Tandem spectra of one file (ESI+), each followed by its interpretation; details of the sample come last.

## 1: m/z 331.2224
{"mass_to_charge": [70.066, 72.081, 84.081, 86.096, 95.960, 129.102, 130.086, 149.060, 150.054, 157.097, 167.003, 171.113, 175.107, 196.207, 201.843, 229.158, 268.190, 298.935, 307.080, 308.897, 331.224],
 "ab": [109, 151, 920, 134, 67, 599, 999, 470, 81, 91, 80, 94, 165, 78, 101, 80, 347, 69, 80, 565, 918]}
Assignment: Small ions: 171.113 C8H15N2O2+, 157.097 C7H13N2O2+, 130.086 C6H12NO2+, 129.102 C6H13N2O+, 86.096 C5H12N+, 84.081 C5H10N+, 72.081 C4H10N+, 70.066 C4H8N+. Possible markers: 84.081 (lysine or pipecolate immonium). Tentative formulas, best first: C16H31N2O5+ (score 0.45, explains 70%). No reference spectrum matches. RT = 77 s

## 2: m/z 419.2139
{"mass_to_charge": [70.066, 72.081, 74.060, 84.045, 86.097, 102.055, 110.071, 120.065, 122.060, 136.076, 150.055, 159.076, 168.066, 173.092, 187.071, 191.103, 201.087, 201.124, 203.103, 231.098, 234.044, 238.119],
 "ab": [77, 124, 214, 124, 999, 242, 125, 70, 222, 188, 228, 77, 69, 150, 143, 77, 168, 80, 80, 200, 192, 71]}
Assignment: Ion C17H31N4O8+, likely [M+H]+ of C17H30N4O8; structure open. A better scan would help confirm this. RT = 32 s.
Possible structures for C17H30N4O8 [M+H]+ (probability): CC(C)CC(N)C(=O)NC(CC(=O)O)C(=O)NC(C(=O)NC(C)C(=O)O)C(C)O (in silico): 0.11; not listed: 0.89
Annotated peaks: 70.066 C4H8N+; 72.081 C4H10N+; 74.060 C3H8NO+; 84.045 C4H6NO+; 86.097 C5H12N+; 102.055 C4H8NO2+; 110.071 C5H8N3+; 120.065 C4H10NO3+; 122.060 C7H8NO+; 136.076 C8H10NO+; 150.055 C8H8NO2+; 159.076 C6H11N2O3+; 168.066 C8H10NO3+; 173.092 C7H13N2O3+; 187.071 C7H11N2O4+; 191.103 C7H15N2O4+; 201.087 C8H13N2O4+; 201.124 C9H17N2O3+; 203.103 C8H15N2O4+; 231.098 C9H15N2O5+ (C8H16N2O3 lost); 238.119 C11H16N3O3+ (C6H15NO5 lost)

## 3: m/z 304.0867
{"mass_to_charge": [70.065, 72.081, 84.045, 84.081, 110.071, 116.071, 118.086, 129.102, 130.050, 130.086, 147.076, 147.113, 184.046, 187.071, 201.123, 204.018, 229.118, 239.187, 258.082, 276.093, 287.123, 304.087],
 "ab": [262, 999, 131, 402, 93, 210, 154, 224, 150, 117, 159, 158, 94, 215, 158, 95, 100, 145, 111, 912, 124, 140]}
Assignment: Neutral losses: CO to 276.093, CH2O2 to 258.082. Small ions: 147.076 C5H11N2O3+, 130.086 C6H12NO2+, 130.050 C5H8NO3+, 118.086 C5H12NO2+, 116.071 C5H10NO2+, 110.071 C5H8N3+, 84.081 C5H10N+, 84.045 C4H6NO+, 72.081 C4H10N+, 70.065 C4H8N+. Possible markers: 84.081 (lysine or pipecolate immonium), 70.065 (proline immonium). Formula: undetermined. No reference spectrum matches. RT = 20 s

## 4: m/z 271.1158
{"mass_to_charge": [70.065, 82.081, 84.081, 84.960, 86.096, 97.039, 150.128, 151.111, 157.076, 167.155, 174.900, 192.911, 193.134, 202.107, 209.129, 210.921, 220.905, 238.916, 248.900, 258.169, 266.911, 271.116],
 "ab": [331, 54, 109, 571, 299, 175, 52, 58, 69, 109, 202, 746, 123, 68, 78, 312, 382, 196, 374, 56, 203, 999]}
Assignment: Likely inorganic or metal-containing ion. RT = 146 s

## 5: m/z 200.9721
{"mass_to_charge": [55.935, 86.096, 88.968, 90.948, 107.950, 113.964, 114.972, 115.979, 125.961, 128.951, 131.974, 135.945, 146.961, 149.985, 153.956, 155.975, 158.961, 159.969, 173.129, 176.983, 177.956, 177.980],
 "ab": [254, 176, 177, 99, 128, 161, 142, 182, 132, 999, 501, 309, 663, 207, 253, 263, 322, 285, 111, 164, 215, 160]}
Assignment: Probably not a sample metabolite as such: iron adduct ion, FeC5H7NO4+. RT = 123 s

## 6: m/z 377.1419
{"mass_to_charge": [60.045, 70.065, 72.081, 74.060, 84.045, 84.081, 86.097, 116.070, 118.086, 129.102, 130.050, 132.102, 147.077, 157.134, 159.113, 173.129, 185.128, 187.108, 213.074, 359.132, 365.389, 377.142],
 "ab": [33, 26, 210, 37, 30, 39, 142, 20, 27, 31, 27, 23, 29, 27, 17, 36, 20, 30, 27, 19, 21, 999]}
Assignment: Small ions: 173.129 C8H17N2O2+, 159.113 C7H15N2O2+, 147.077 C5H11N2O3+, 132.102 C6H14NO2+, 130.050 C5H8NO3+, 129.102 C6H13N2O+, 118.086 C5H12NO2+, 116.070 C5H10NO2+, 86.097 C5H12N+, 84.081 C5H10N+, 84.045 C4H6NO+, 74.060 C3H8NO+, 72.081 C4H10N+, 70.065 C4H8N+, 60.045 C2H6NO+. Possible markers: 86.097 (leucine or isoleucine immonium), 84.081 (lysine or pipecolate immonium). Formula: undetermined. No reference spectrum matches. RT = 25 s

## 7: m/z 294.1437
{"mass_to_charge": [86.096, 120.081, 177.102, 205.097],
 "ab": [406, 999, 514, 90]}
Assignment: Ion C14H20N3O4+, likely [M+H]+ of C14H19N3O4; structure open. RT = 56 s.
Annotated peaks: 86.096 C5H12N+; 120.081 C8H10N+ (C6H10N2O4 lost); 177.102 C10H13N2O+ (C4H7NO3 lost); 205.097 C11H13N2O2+ (C3H7NO2 lost)

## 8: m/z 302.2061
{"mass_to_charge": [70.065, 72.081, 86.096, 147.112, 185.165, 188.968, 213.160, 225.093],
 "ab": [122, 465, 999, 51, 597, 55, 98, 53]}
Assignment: Tentatively Ile-Val-Ala, CCC(C)C(N)C(=O)NC(C(=O)NC(C)C(=O)O)C(C)C or a related isomer (C14H27N3O4, [M+H]+). Likely class: Polypeptides. RT = 54 s.
Possible structures for C14H27N3O4 [M+H]+ (probability): Ile-Val-Ala, CCC(C)C(N)C(=O)NC(C(=O)NC(C)C(=O)O)C(C)C: 0.24; Val-Ile-Ala, CCC(C)C(NC(=O)C(N)C(C)C)C(=O)NC(C)C(=O)O: 0.04; Leu-Val-Ala, CC(C)CC(N)C(=O)NC(C(=O)NC(C)C(=O)O)C(C)C: 0.03; not listed: 0.69
Annotated peaks: 70.065 C4H8N+; 72.081 C4H10N+; 86.096 C5H12N+; 147.112 C6H15N2O2+ (C8H13NO2 lost); 185.165 C10H21N2O+ (C4H7NO3 lost); 213.160 C11H21N2O2+ (C3H7NO2 lost)

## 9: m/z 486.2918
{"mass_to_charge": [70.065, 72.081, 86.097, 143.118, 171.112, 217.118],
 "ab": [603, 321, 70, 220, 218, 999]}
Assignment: Tentatively CC(N)C(=O)N1CCCC1C(=O)NC(C(=O)NC(C(=O)NC(C(=O)O)C(C)C)C(C)C)C(C)O or a related isomer (C22H39N5O7, [M+H]+). RT = 129 s.
Annotated peaks: 70.065 C4H8N+; 72.081 C4H10N+; 86.097 C5H12N+; 143.118 C7H15N2O+; 171.112 C8H15N2O2+; 217.118 C9H17N2O4+

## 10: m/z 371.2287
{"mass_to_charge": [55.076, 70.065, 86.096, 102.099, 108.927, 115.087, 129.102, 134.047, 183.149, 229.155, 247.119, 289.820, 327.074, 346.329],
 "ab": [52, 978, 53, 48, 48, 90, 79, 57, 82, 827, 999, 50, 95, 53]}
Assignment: Ion C17H31N4O5+, likely [M+H]+ of C17H30N4O5; structure open. RT = 88 s.
Possible structures for C17H30N4O5 [M+H]+ (probability): CCC(C)C(NC(=O)C1CCCN1C(=O)C(C)NC(=O)C(C)N)C(=O)O: 0.20; CC(C)CC(NC(=O)C1CCCN1C(=O)C(C)NC(=O)C(C)N)C(=O)O: 0.06; not listed: 0.74
Annotated peaks: 70.065 C4H8N+; 86.096 C5H12N+; 115.087 C5H11N2O+; 129.102 C6H13N2O+; 183.149 C10H19N2O+ (C7H12N2O4 lost); 229.155 C11H21N2O3+ (C6H10N2O2 lost)

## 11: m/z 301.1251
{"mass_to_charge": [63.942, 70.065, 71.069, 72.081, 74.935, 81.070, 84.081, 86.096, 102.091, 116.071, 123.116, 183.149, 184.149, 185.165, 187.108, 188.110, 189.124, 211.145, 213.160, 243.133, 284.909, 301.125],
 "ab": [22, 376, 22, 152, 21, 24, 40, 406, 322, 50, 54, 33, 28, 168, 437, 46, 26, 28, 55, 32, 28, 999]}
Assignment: Small ions: 123.116 C9H15+, 116.071 C5H10NO2+, 102.091 C5H12NO+, 86.096 C5H12N+, 84.081 C5H10N+, 81.070 C6H9+, 72.081 C4H10N+, 70.065 C4H8N+. Possible markers: 86.096 (leucine or isoleucine immonium), 70.065 (proline immonium). Formula: undetermined. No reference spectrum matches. RT = 43 s

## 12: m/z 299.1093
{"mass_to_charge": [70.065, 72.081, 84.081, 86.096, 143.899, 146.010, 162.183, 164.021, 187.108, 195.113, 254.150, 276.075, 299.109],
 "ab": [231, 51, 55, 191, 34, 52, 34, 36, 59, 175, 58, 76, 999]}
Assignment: Small ions: 86.096 C5H12N+, 84.081 C5H10N+, 72.081 C4H10N+, 70.065 C4H8N+. Possible markers: 86.096 (leucine or isoleucine immonium), 84.081 (lysine or pipecolate immonium), 70.065 (proline immonium). Formula: undetermined. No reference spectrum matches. RT = 35 s

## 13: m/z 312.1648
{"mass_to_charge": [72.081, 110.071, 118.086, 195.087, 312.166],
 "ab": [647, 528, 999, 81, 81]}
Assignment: Small ions: 118.086 C5H12NO2+, 110.071 C5H8N3+, 72.081 C4H10N+. Possible markers: 110.071 (histidine immonium). Formula: undetermined. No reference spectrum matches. RT = 20 s

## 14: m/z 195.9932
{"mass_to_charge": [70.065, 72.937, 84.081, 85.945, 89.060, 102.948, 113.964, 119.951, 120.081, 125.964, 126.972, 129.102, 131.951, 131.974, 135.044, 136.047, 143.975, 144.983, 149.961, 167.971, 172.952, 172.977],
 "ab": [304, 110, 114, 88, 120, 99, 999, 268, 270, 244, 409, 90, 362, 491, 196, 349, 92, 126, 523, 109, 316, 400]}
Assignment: Likely inorganic or metal-containing ion. RT = 51 s

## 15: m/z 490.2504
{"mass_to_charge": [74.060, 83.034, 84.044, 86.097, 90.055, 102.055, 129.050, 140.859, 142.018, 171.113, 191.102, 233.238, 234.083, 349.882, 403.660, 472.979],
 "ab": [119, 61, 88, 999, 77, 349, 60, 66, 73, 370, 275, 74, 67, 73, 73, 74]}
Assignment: Best ion formula, uncertain: C20H36N5O9+. This ion alone may not settle the call. RT = 38 s.
Annotated peaks: 74.060 C3H8NO+; 84.044 C4H6NO+; 86.097 C5H12N+; 90.055 C3H8NO2+; 102.055 C4H8NO2+; 171.113 C8H15N2O2+; 191.102 C7H15N2O4+; 234.083 C6H12N5O5+

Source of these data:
Species: Mus musculus
MS platform: Q Exactive
Preparation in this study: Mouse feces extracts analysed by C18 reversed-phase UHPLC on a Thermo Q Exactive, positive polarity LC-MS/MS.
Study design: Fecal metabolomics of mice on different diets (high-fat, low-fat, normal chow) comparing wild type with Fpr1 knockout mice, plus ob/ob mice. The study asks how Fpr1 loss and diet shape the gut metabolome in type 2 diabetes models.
Medium: high-fat diet
Material: feces
Genotype: wild type
Study: SEED - Fpr1
Tags: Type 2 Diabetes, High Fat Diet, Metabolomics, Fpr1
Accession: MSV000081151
